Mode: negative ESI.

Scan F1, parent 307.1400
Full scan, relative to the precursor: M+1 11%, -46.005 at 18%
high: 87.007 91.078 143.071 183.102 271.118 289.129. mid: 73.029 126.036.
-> Neutral losses: H2O to 289.129, 2 H2O to 271.118. Ranked ion formulas (unconfirmed): C13H23O8- (score 0.86, explains 92%); C14H19N4O4- (score 0.12, explains 100%). If C13H23O8-: main product ions: 289.129 C13H21O7-, 271.118 C13H19O6-, 183.102 C10H15O3-, 143.071 C7H11O3-, 91.078 C4H11O2-, 87.007 C3H3O3-. RT = 6.9 min CE 35.

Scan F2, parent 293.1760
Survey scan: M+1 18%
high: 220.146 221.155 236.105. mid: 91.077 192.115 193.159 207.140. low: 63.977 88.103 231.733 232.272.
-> Peaks explained: 221.155 C14H21O2-, 207.140 C13H19O2-, 193.159 C13H21O-, 91.077 C4H11O2-. Tentatively CC(C)(C)C1=CC(O)(CCC(=O)O)C=C(C(C)(C)C)C1=O or a related isomer (C17H26O4, [M-H]-). Confidence 0.50. RT = 7.0 min CE 35.
Ranked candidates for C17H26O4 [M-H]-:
  0.33 CC(C)(C)C1=CC(O)(CCC(=O)O)C=C(C(C)(C)C)C1=O
  0.10 2-(3,5-ditert-butyl-4-hydroxyphenoxy)propanoic acid, CC(Oc1cc(C(C)(C)C)c(O)c(C(C)(C)C)c1)C(=O)O
  0.57 something else

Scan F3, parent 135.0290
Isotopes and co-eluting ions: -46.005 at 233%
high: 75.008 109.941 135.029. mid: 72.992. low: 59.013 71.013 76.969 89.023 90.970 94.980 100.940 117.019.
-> Neutral losses: C2H4O2 to 75.008. Best ion formula, uncertain: C4H7O5-. This spectrum alone may not be enough to confirm it. Confidence 0.64. RT = 7.1 min CE 35.

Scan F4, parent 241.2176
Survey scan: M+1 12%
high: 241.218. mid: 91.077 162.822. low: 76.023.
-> Best ion formula, uncertain: C15H29O2-. RT = 7.2 min CE 35.

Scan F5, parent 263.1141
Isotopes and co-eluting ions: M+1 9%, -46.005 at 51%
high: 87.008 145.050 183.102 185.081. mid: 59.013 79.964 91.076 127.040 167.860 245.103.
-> Neutral losses: H2O to 245.103. Best ion formula, uncertain: C11H19O7-. Confidence 0.78. RT = 7.2 min CE 35.

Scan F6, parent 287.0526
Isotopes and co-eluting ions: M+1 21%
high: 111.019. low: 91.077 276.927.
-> Neutral losses: C6H8O6 to 111.019. Small ions: 111.019 C4H3N2O2-. Ranked ion formulas (unconfirmed): C10H11N2O8- (score 0.70, explains 66%). Top candidate: [M-H]- of C10H12N2O8. RT = 7.2 min CE 35.

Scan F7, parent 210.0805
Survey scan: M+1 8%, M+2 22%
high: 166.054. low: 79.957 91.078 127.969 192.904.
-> Ranked ion formulas (unconfirmed): C7H16NO4S- (score 0.65, explains 83%). Top candidate: [M-H]- of C7H17NO4S. RT = 7.3 min CE 35.

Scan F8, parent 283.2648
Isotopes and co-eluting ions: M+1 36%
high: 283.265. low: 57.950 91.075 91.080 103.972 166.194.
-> Best ion formula, uncertain: C18H35O2-. RT = 7.4 min CE 35.

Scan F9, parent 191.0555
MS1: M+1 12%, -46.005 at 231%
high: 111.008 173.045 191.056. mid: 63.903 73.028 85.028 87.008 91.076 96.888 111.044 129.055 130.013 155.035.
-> Neutral losses: H2O to 173.045, 2 H2O to 155.035. Fragments: 173.045 C7H9O5-, 111.008 C5H3O3-. Best ion formula, uncertain: C7H11O6-. Confidence 0.72. RT = 7.5 min CE 35.

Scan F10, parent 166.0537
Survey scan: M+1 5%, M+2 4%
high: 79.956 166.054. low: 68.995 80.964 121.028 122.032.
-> Reads as inorganic or metal-containing ion. This scan alone may not settle the call. Confidence 0.78. RT = 7.5 min CE 35.

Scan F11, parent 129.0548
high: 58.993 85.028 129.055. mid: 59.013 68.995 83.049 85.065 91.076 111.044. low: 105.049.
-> Main product ions: 111.044 C6H7O2-, 85.028 C4H5O2-. Best ion formula, uncertain: C6H9O3-. Confidence 0.77. The spectrum may be mixed. RT = 7.6 min CE 35.

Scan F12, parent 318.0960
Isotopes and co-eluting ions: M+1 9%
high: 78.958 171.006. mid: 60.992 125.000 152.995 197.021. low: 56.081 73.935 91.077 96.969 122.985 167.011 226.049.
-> Ranked ion formulas (unconfirmed): C9H21NO9P- (score 0.66, explains 94%). If C9H21NO9P-: peaks explained: 171.006 C3H8O6P-, 78.958 O3P-. RT = 7.6 min CE 35.

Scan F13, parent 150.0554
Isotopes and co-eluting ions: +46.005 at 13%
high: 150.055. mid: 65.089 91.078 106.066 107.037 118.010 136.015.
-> Neutral losses: CO2 to 106.066. Likely formula C8H9NO2 ([M-H]-, ion C8H8NO2-). RT = 7.6 min CE 35.

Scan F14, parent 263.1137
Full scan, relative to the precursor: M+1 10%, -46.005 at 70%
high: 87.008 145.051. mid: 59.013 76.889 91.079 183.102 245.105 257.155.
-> Neutral losses: H2O to 245.105. Fragments: 245.105 C11H17O6-, 145.051 C6H9O4-, 87.008 C3H3O3-, 59.013 C2H3O2-. Best ion formula, uncertain: C11H19O7-. Confidence 0.78. RT = 7.6 min CE 35.

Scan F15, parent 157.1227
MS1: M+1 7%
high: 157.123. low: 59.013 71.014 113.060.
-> Fragment formulas: 113.060 C6H9O2-, 71.014 C3H3O2-, 59.013 C2H3O2-. Best ion formula, uncertain: C9H17O2-. Confidence 0.62. RT = 7.7 min CE 35.

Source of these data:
Source: Mus musculus
Acquired on: Thermo Q Exactive Orbitrap
Treatment: IL-2 and IL-15 stimulation
Material: primary NK cells from spleen
Title: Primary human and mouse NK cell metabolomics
